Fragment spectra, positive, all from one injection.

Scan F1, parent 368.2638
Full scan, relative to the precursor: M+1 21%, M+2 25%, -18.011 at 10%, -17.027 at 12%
major [above 50% of base peak]: 59.0491 [C3H7O+] | moderate [15-50%]: 101.0599 [C5H9O2+] | minor [below 15%]: 76.9686 / 191.9090 / 322.7825
Assignment: Tentative composition C17H38NO7+. RT = 49 s Collision energy 50.

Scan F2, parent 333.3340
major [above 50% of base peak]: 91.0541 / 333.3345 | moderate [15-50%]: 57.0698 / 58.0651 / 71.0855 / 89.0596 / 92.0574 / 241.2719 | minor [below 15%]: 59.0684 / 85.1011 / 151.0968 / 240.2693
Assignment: Composition C23H42N+; not identified further. Likely class: Benzene and substituted derivatives. The selected precursor is its M+1 isotope peak. The spectrum may be mixed. RT = 50 s Collision energy 50.

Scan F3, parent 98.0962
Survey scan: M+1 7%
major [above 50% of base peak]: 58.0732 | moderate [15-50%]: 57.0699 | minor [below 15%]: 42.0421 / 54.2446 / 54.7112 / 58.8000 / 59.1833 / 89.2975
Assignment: Tentative composition C6H12N+. Much of the strong signal is not assigned to this ion. RT = 50 s Collision energy 50.

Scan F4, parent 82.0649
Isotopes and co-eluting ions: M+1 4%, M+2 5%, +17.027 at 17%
major [above 50% of base peak]: 41.0386 [C3H5+] | moderate [15-50%]: 42.0338 [C2H4N+] | minor [below 15%]: 40.7126 / 40.7148 / 47.4670 / 82.0654 [C5H8N+ (precursor)]
Assignment: Composition C5H8N+; not identified further. Possibly formed in the source. RT = 50 s Collision energy 50.

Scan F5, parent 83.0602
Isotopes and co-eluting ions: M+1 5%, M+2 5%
major [above 50% of base peak]: 42.0338 [C2H4N+] | minor [below 15%]: 83.0602 [C4H7N2+ (precursor)]
Assignment: Composition C4H7N2+; not identified further. A better scan would help confirm this. RT = 50 s Collision energy 50.

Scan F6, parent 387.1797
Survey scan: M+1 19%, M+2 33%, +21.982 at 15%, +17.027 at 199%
major [above 50% of base peak]: 105.0698 [C8H9+] | minor [below 15%]: 70.7956 / 145.8902
Assignment: Ion C22H27O6+, likely [M+H]+ of C22H26O6; structure open. A better scan would help confirm this. RT = 50 s Collision energy 50.
Possible structures for C22H26O6 [M+H]+ (probability): Cc1ccc(C2OC3COC(c4ccc(C)cc4)OC3C(C(O)CO)O2)cc1 0.42 | Cc1ccccc1C1OC2COC(c3ccccc3C)OC2C(C(O)CO)O1 0.06 | Cc1ccc(C2OCC(C3OC(c4ccc(C)cc4)OC3C(O)CO)O2)cc1 0.03 | Cc1ccc(C2OCC(C(O)C(O)C3COC(c4ccc(C)cc4)O3)O2)cc1 0.03 | something else 0.46

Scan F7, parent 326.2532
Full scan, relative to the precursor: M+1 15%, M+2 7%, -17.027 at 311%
major [above 50% of base peak]: 59.0491 [C3H7O+] | moderate [15-50%]: 57.0337 [C3H5O+] / 87.0437 [C4H7O2+] / 93.9847
Assignment: Tentative composition C15H36NO6+. RT = 51 s Collision energy 50.

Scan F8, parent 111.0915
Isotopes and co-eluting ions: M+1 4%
major [above 50% of base peak]: 111.0916 [C6H11N2+ (precursor)] | moderate [15-50%]: 70.0651 [C4H8N+] | minor [below 15%]: 44.4564 / 44.6440
Assignment: Composition C6H11N2+; not identified further. A better scan would help confirm this. RT = 51 s Collision energy 50.

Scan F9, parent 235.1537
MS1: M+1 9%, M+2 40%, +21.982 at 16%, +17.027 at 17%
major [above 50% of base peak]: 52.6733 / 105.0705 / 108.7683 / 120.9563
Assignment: Tentative composition C11H23O5+. A better scan would help confirm this. Much of the strong signal is not assigned to this ion. RT = 51 s Collision energy 50.

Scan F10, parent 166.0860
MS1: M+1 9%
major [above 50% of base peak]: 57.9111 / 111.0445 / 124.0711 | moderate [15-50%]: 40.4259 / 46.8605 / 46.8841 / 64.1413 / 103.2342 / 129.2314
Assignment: Composition C9H12NO2+; not identified further. Much of the strong signal is not assigned to this ion. RT = 51 s Collision energy 50.

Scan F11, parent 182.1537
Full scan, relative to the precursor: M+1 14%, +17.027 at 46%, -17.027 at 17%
major [above 50% of base peak]: 114.0916 [C6H12NO+] / 182.1538 [C11H20NO+ (precursor)] | moderate [15-50%]: 46.0255 / 122.0600
Assignment: Ion C11H20NO+, likely [M+H]+ of C11H19NO; structure open. RT = 51 s Collision energy 50.

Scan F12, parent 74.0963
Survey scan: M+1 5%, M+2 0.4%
major [above 50% of base peak]: 74.0964 [C4H12N+ (precursor)] | minor [below 15%]: 42.0338 / 46.0651 [C2H8N+] / 57.0698 [C4H9+]
Assignment: Composition C4H12N+; not identified further. Likely class: Organonitrogen compounds. RT = 52 s Collision energy 50.

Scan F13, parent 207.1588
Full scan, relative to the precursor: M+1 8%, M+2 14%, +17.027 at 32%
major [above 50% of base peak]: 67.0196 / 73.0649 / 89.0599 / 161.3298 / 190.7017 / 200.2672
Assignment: Composition C10H23O4+; not identified further. Much of the strong signal is not assigned to this ion. RT = 52 s Collision energy 50.

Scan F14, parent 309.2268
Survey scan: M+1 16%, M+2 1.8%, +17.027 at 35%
major [above 50% of base peak]: 59.0490 [C3H7O+] | moderate [15-50%]: 60.0521 | minor [below 15%]: 62.0164 / 83.8385 / 90.4872 / 134.3608 / 214.6163
Assignment: Composition C15H33O6+; not identified further. RT = 52 s Collision energy 50.
Possible structures for C15H32O6 [M+H]+ (probability): PPG (5), CC(O)COC(C)COC(C)COC(C)COC(C)CO 0.42 | something else 0.58

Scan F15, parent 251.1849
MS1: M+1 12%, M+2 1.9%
major [above 50% of base peak]: 59.0491 [C3H7O+] | minor [below 15%]: 57.0334 [C3H5O+]
Assignment: Tentatively Tetrapropylene glycol, CC(O)COC(C)COC(C)COC(C)CO (C12H26O5, [M+H]+). Likely class: Organooxygen compounds. RT = 52 s Collision energy 50.
Possible structures for C12H26O5 [M+H]+ (probability): Tetrapropylene glycol, CC(O)COC(C)COC(C)COC(C)CO 0.52 | CC(O)COCC(C)OC(C)COCC(C)O 0.07 | 1-[2-[2-(2-hydroxypropoxy)propoxy]propoxy]propan-2-ol, CC(O)COCC(C)OCC(C)OCC(C)O 0.06 | 3-[3-[3-(3-hydroxypropoxy)propoxy]propoxy]propan-1-ol, OCCCOCCCOCCCOCCCO 0.04 | something else 0.31

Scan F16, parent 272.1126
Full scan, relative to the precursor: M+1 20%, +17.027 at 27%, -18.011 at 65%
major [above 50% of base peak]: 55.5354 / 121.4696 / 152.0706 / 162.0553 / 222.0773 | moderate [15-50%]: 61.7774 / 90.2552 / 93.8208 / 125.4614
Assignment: Composition C12H18NO6+; not identified further. A better scan would help confirm this. Much of the strong signal is not assigned to this ion. RT = 52 s Collision energy 50.

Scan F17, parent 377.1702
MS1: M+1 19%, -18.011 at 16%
major [above 50% of base peak]: 164.0711 [C9H10NO2+] / 224.0913 [C11H14NO4+] | moderate [15-50%]: 57.0699 [C4H9+] / 89.0596 [C4H9O2+] / 117.9770 [C2NO5+] / 178.0863 [C10H12NO2+] / 349.1364
Assignment: Tentative composition C19H25N2O6+. A better scan would help confirm this. RT = 52 s Collision energy 50.

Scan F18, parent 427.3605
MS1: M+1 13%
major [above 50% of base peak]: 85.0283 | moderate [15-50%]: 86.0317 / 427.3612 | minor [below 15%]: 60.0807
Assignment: Composition C25H48NO4+; not identified further. Likely class: Fatty Acyls. The selected precursor is its M+1 isotope peak. RT = 53 s Collision energy 50.

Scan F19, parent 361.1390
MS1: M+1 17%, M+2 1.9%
major [above 50% of base peak]: 301.1177 [C16H17N2O4+] / 361.1392 [C18H21N2O6+ (precursor)] | moderate [15-50%]: 214.0740 [C12H10N2O2+•] / 227.0815 [C13H11N2O2+] / 229.0975 [C13H13N2O2+] / 241.0975 [C14H13N2O2+] / 255.1134 [C15H15N2O2+] / 273.0873 [C14H13N2O4+] / 285.0860 [C15H13N2O4+] / 286.0955 [C15H14N2O4+•] / 287.1026 [C15H15N2O4+] | minor [below 15%]: 227.1171 [C14H15N2O+] / 283.1087 / 297.1246
Assignment: Ion C18H21N2O6+, likely [M+H]+ of C18H20N2O6; structure open. RT = 53 s Collision energy 50.

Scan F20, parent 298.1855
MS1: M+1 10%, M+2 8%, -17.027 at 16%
major [above 50% of base peak]: 87.0441 [C4H7O2+] | minor [below 15%]: 88.0844 / 89.0599 [C4H9O2+] / 182.9084 / 241.0935 / 256.1185
Assignment: Ion C12H28NO7+, likely [M+NH4]+ of C12H24O7; structure open. A better scan would help confirm this. RT = 54 s Collision energy 50.
Possible structures for C12H24O7 [M+NH4]+ (probability): O=CCOCCOCCOCCOCCOCCO 0.17 | 1,4,7,10,13,16-hexaoxacyclooctadecan-2-ol, OC1COCCOCCOCCOCCOCCO1 0.06 | something else 0.77

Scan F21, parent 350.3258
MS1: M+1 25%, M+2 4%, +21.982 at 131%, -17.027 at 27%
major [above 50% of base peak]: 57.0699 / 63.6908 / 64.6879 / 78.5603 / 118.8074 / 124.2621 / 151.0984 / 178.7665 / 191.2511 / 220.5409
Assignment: Tentative composition C19H44NO4+. A better scan would help confirm this. Much of the strong signal is not assigned to this ion. RT = 54 s Collision energy 50.

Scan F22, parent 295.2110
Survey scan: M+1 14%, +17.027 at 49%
major [above 50% of base peak]: 59.0491 [C3H7O+] | moderate [15-50%]: 107.4070 / 117.1236 / 155.5766 / 228.4317
Assignment: Tentative composition C14H31O6+. A better scan would help confirm this. RT = 54 s Collision energy 50.

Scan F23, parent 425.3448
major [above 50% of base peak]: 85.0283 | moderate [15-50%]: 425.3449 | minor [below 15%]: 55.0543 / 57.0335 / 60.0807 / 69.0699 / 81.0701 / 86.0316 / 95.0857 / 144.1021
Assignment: Tentative composition C25H46NO4+. The selected precursor is its M+1 isotope peak. RT = 54 s Collision energy 50.

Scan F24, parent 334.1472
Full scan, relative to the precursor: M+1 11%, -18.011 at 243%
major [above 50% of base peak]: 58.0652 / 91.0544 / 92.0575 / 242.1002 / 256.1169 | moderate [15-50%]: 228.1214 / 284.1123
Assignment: Tentative composition C17H21N2O5+. The selected precursor is its M+1 isotope peak. RT = 54 s Collision energy 50.

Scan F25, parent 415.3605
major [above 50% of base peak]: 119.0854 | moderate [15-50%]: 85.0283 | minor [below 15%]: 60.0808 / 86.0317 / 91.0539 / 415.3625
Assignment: Composition C24H48NO4+; not identified further. Likely class: Fatty Acyls. The selected precursor is its M+1 isotope peak. The spectrum may be mixed. RT = 54 s Collision energy 50.

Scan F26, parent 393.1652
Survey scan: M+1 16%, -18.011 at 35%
major [above 50% of base peak]: 361.1386 [C18H21N2O6+] | moderate [15-50%]: 196.0974 [C10H14NO3+] / 229.0974 [C13H13N2O2+] / 285.0855 / 286.0956 [C15H14N2O4+•] / 287.1023 [C15H15N2O4+] / 301.1188 [C16H17N2O4+] | minor [below 15%]: 101.8661 / 214.0737 [C12H10N2O2+•] / 227.0816 [C13H11N2O2+] / 273.0873 [C14H13N2O4+] / 347.1248
Assignment: Tentative composition C19H25N2O7+. RT = 54 s Collision energy 50.

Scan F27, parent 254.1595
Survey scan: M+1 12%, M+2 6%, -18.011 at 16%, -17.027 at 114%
major [above 50% of base peak]: 87.0440 [C4H7O2+] | minor [below 15%]: 61.2126 / 68.2500 / 99.3470 / 102.0333
Assignment: Ion C10H24NO6+, likely [M+NH4]+ of C10H20O6; structure open. Another ion of the same compound would help confirm this. RT = 55 s Collision energy 50.

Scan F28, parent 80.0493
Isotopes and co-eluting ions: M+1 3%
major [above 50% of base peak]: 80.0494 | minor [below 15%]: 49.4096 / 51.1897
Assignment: Composition C5H6N+; not identified further. Possibly formed in the source. RT = 55 s Collision energy 50.

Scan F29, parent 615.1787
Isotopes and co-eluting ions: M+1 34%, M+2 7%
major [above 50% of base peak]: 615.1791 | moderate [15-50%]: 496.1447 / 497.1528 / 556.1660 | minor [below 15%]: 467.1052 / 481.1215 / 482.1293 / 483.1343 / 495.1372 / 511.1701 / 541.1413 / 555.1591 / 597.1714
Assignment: Ranked ion formulas (unconfirmed): C27H32N2NaO13+ (91% of fragment height). The first would be C27H32N2O13 as [M+Na]+. Assuming C27H32N2NaO13+: peaks explained: 541.1413 C24H26N2NaO11+, 511.1701 C26H27N2O9+, 497.1528 C23H26N2NaO9+, 496.1447 C22H26NO12+, 495.1372 C23H24N2NaO9+, 482.1293 C21H24NO12+, 481.1215 C22H22N2NaO9+, 467.1052 C21H20N2NaO9+. RT = 55 s Collision energy 50.

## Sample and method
MS platform: Thermo Orbitrap Exploris 240
Run type: pooled QC
Run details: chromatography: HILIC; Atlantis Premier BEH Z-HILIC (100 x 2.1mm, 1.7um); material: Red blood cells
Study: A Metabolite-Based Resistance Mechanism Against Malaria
